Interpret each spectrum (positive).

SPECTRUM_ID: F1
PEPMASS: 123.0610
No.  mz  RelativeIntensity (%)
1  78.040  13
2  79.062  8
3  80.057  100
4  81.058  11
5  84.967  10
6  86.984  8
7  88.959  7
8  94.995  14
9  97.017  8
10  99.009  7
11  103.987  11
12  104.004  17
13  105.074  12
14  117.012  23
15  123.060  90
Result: Neutral losses: CH3NO to 78.040. RT 1.4 min.

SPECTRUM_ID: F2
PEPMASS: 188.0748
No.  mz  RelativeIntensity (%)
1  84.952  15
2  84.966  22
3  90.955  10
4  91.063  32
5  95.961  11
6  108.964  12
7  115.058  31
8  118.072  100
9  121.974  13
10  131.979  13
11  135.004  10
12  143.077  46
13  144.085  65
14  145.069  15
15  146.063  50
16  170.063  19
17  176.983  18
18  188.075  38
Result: Neutral losses: HNCO to 145.069, CO2 to 144.085. RT 1.4 min.

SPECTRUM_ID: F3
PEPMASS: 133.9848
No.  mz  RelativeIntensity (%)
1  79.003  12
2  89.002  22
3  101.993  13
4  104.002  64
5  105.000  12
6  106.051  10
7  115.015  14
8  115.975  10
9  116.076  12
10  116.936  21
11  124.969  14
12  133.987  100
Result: Neutral losses: H2O to 115.975. RT 1.4 min.

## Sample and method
Acquired on: impact
Preparation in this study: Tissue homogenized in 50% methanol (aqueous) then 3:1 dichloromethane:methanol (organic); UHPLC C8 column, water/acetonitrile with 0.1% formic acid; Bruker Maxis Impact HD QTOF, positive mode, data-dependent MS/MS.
Method: aqueous extract, LC-MS positive
Run type: pooled QC
Title: Leishmania major ear infection Apr 2017
Accession: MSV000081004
